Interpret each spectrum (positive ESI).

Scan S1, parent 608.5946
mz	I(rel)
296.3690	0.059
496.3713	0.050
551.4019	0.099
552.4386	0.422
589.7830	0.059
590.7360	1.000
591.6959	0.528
Tentative composition C39H78NO3+. Retention 63.5 min.

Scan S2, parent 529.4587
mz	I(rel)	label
147.0439	0.460	C9H7O2+
165.0544	1.000	C9H9O3+
175.1114	0.051	C12H15O+
203.1064	0.266	C13H15O2+
221.1169	0.303	C13H17O3+
259.1690	0.332	C17H23O2+
[M+H]+ of C35H60O3; a weak lead is CCCCCCCCCCCCCCCCCCOC(=O)C=Cc1cc(C(C)(C)C)c(O)c(C(C)(C)C)c1 or something close to it. Likely class: Fatty Acyls. (p = 0.52). Retention 63.7 min.
Possible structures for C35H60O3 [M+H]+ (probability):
  CCCCCCCCCCCCCCCCCCOC(=O)C=Cc1cc(C(C)(C)C)c(O)c(C(C)(C)C)c1, p=40%
  none of these, p=60%

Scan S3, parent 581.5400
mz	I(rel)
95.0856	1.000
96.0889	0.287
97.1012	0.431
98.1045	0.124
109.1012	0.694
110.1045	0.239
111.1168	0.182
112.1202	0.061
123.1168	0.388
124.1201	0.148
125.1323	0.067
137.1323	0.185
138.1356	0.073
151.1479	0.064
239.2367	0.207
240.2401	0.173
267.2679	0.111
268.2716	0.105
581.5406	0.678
Tentative composition C37H71O4+. What was isolated is the M+2 isotope of that ion. (p = 0.52). Retention 63.9 min.

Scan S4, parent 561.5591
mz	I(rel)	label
95.0855	0.791	C7H11+
97.1012	0.588	C7H13+
107.0855	0.139	C8H11+
109.1011	1.000	C8H13+
111.1167	0.478	C8H15+
113.0596	0.228	C6H9O2+
121.1010	0.189	C9H13+
123.0805	0.123	C8H11O+
123.1167	0.997	C9H15+
125.1323	0.198	C9H17+
135.1165	0.129	C10H15+
137.0961	0.175	C9H13O+
137.1322	0.979	C10H17+
141.0909	0.179	C8H13O2+
149.1323	0.153	C11H17+
151.1114	0.122	C10H15O+
151.1479	0.474	C11H19+
155.1064	0.164	C9H15O2+
161.1323	0.097	C12H17+
163.1479	0.164	C12H19+
165.1271	0.237	C11H17O+
165.1635	0.323	C12H21+
179.1428	0.183	C12H19O+
179.1791	0.257	C13H23+
183.1376	0.424	C11H19O2+
189.1634	0.131	C14H21+
193.1580	0.132	C13H21O+
193.1945	0.132	C14H25+
197.1533	0.113	C12H21O2+
207.1738	0.156	C14H23O+
221.1895	0.146	C15H25O+
225.1843	0.097	C14H25O2+
249.2206	0.123	C17H29O+
263.2365	0.097	C18H31O+
291.2682	0.096	C20H35O+
543.5505	0.237	C38H71O+
C38H73O2+; most likely C38H72O2 as [M+H]+. No structure assigned. (p = 0.78). Retention 64.1 min.

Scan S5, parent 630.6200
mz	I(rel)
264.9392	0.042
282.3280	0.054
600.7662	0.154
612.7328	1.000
Ion formula C42H80NO2+; adduct and structure open. A better scan would help confirm this. Some main peaks are unassigned, so the spectrum may be mixed. Retention 64.1 min.

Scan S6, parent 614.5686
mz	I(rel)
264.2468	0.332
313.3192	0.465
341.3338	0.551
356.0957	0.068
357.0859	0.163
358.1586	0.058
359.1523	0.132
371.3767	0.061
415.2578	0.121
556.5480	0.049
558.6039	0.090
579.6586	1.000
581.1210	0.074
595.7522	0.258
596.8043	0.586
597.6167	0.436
Tentative composition C37H76NO5+. A better scan would help confirm this. Retention 63.7 min.

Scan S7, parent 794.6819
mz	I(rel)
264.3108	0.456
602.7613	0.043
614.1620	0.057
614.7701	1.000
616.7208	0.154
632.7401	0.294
Ion formula C48H92NO7+; adduct and structure open. A better scan would help confirm this. Some main peaks are unassigned, so the spectrum may be mixed. Retention 63.8 min.

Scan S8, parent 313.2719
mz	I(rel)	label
95.0855	0.343	C7H11+
97.1011	0.104	C7H13+
103.0752	0.052	C5H11O2+
109.1010	0.220	C8H13+
111.1166	0.032	C8H15+
117.0906	0.021	C6H13O2+
121.1010	0.015	C9H13+
123.1166	0.106	C9H15+
137.1322	0.047	C10H17+
151.1477	0.019	C11H19+
221.2253	0.016	C16H29+
239.2361	0.056	C16H31O+
257.2468	0.210	C16H33O2+
313.2731	1.000	C19H37O3+ (precursor)
Likely the lipid MG 16:0 (C19H38O4, [M+H-H2O]+). (p = 0.73). Retention 63.8 min.

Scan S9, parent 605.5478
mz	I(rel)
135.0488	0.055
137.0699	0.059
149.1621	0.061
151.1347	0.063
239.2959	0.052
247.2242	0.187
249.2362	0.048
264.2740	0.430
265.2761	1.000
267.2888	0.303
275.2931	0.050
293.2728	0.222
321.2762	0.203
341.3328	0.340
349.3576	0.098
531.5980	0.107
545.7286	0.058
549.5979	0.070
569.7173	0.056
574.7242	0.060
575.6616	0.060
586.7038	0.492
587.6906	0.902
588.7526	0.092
Ion formula C39H73O4+; adduct and structure open. A better scan would help confirm this. Retention 64.0 min.

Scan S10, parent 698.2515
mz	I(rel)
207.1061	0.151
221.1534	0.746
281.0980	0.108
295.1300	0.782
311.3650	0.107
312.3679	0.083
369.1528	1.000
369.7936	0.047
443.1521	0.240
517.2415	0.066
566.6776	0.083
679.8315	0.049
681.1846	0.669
Reads as siloxane background ion. A better scan would help confirm this. (p = 0.93). Retention 63.9 min.

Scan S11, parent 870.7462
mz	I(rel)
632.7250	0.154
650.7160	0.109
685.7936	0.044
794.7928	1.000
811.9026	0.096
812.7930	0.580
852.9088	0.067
Tentative composition C51H100NO9+. A better scan would help confirm this. Some main peaks are unassigned, so the spectrum may be mixed. Retention 64.0 min.

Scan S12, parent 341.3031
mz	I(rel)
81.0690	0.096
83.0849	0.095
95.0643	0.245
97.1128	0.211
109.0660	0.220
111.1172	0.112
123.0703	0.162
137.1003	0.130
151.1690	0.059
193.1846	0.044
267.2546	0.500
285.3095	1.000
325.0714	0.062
Ion formula C21H41O3+; adduct and structure open. A better scan would help confirm this. Retention 63.8 min.

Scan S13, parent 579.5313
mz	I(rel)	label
95.0855	0.385	C7H11+
97.1012	0.172	C7H13+
109.1011	0.273	C8H13+
111.1168	0.086	C8H15+
123.1168	0.166	C9H15+
125.1323	0.026	C9H17+
137.1322	0.088	C10H17+
151.1479	0.038	C11H19+
165.1635	0.023	C12H21+
221.2261	0.024	C16H29+
239.2366	0.135	C16H31O+
249.2568	0.024	C18H33+
267.2679	0.088	C18H35O+
579.5334	1.000	C37H71O4+ (precursor)
Tentative composition C37H71O4+. Retention 63.7 min.

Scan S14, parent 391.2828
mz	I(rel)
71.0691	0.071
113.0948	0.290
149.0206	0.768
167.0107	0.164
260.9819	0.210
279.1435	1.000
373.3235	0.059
Tentative composition C24H39O4+. A better scan would help confirm this. Some main peaks are unassigned, so the spectrum may be mixed. Retention 63.7 min.

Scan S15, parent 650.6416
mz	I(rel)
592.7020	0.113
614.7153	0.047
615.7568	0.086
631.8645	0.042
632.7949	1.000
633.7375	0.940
Ion formula C42H84NO3+; adduct and structure open. A better scan would help confirm this. Some main peaks are unassigned, so the spectrum may be mixed. Retention 64.0 min.

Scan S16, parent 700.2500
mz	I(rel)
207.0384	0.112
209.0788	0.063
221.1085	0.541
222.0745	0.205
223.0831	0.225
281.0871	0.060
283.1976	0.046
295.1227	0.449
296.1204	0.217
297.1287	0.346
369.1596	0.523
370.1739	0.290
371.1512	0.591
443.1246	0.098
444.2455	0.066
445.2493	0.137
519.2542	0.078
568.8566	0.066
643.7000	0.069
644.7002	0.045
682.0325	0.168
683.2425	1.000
Reads as siloxane background ion. A better scan would help confirm this. (p = 0.93). Retention 63.9 min.

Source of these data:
Organism: Homo sapiens
Acquired on: LTQ Orbitrap Velos
Preparation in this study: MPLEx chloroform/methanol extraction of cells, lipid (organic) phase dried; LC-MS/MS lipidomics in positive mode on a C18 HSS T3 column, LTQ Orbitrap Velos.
Material: primary lung fibroblasts
Method: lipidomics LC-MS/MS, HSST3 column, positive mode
Time: 24 h
Treatment: icMERS-CoV infection
Data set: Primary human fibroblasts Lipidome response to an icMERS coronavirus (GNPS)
